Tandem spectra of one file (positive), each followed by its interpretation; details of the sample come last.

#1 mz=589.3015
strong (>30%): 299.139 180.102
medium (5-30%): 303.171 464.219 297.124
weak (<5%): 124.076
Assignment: Tentatively C=CC1=C(C)C(Cc2[nH]c(Cc3[nH]c(C=C4NC(=O)C(C)=C4CC)c(C)c3CCC(=O)O)c(CCC(=O)O)c2C)NC1=O or a related isomer (C33H40N4O6, [M+H]+). Class: Tetrapyrroles and derivatives. (p = 0.51). Elutes at 276 s.

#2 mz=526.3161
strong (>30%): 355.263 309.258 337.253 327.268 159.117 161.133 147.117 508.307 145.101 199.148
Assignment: Neutral losses: H2O to 508.307. Ion formula probably C31H44NO6+. A better scan would help confirm this. (p = 0.77). Elutes at 278 s.

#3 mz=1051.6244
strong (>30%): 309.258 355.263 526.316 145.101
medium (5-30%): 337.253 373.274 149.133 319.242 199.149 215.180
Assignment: Fragments with one fitting formula: 149.133 C11H17+, 145.101 C11H13+. No confident formula. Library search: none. Elutes at 287 s.

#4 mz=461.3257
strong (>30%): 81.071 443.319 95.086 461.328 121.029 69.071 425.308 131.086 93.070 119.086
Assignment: Ion formula probably C28H45O5+. (p = 0.89). Elutes at 272 s.

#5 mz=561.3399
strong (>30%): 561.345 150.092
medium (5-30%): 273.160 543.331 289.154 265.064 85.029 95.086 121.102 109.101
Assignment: Neutral losses: H2O to 543.331. Fragments with one fitting formula: 150.092 C9H12NO+, 121.102 C9H13+, 109.101 C8H13+, 95.086 C7H11+, 85.029 C4H5O2+. No confident formula. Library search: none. Elutes at 274 s.

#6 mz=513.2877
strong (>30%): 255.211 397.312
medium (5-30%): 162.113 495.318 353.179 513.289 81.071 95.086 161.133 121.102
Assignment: Ion formula probably C27H45O7S+. Class: Steroids and steroid derivatives. (p = 0.56). Elutes at 282 s.

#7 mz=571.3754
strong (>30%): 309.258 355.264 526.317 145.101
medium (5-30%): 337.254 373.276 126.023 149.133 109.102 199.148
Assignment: Ion formula probably C33H51N2O6+. (p = 0.56). Elutes at 288 s.

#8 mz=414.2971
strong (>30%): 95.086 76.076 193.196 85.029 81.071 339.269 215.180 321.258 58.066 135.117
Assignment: Fragments with one fitting formula: 135.117 C10H15+, 95.086 C7H11+, 85.029 C4H5O2+, 81.071 C6H9+, 76.076 C3H10NO+. Formula candidates: C19H45NO6P+ 0.16. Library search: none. Elutes at 265 s.

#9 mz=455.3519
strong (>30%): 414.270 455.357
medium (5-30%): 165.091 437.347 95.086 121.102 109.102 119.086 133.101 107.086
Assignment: Ion formula probably C30H47O3+. (p = 0.54). Elutes at 279 s.

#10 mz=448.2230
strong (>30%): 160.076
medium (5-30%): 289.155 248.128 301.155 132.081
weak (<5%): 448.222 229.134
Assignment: Likely formula C26H29N3O4 ([M+H]+, ion C26H30N3O4+). (p = 0.70). Elutes at 272 s.

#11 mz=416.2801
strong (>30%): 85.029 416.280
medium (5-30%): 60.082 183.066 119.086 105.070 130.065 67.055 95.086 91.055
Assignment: Tentatively the lipid CAR 18:6 (C25H37NO4, [M+H]+). (p = 0.68). Elutes at 279 s.

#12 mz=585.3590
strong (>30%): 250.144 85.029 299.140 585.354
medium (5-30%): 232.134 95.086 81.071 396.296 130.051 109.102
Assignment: Fragments with one fitting formula: 130.051 C5H8NO3+, 109.102 C8H13+, 95.086 C7H11+, 85.029 C4H5O2+, 81.071 C6H9+. Formula candidates: C26H53N2O12+ 0.16. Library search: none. Elutes at 285 s.

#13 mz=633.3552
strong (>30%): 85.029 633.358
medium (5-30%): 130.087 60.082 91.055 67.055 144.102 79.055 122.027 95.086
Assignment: Fragments with one fitting formula: 130.087 C6H12NO2+, 95.086 C7H11+, 91.055 C7H7+, 85.029 C4H5O2+, 79.055 C6H7+, 67.055 C5H7+, 60.082 C3H10N+. No confident formula. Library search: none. Elutes at 285 s.

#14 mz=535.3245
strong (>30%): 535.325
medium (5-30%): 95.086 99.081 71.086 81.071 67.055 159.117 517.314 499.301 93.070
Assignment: Neutral losses: H2O to 517.314. Ion formula probably C28H48NaO8+. A better scan would help confirm this. (p = 0.70). Elutes at 280 s.

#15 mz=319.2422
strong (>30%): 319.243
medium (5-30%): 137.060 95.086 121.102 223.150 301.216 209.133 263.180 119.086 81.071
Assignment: Neutral losses: C4H8 to 263.180. Ion formula probably C24H31+. This ion alone may not settle the call. (p = 0.88). Elutes at 270 s.

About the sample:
Source: Homo sapiens
Mass spectrometer: Q Exactive
Study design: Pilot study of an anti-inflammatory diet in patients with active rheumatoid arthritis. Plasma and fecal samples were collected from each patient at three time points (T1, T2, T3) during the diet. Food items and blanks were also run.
Sample metadata: clinical group: rheumatoid arthritis; material: feces; extract: methanol-water (1:1); treatment: anti-inflammatory diet; method: C18 reverse phase, ESI positive, Q Exactive; time: visit T3
Dataset: Pilot Anti-inflammatory Diet in Rheumatoid Arthritis Patients with Active Disease
Repository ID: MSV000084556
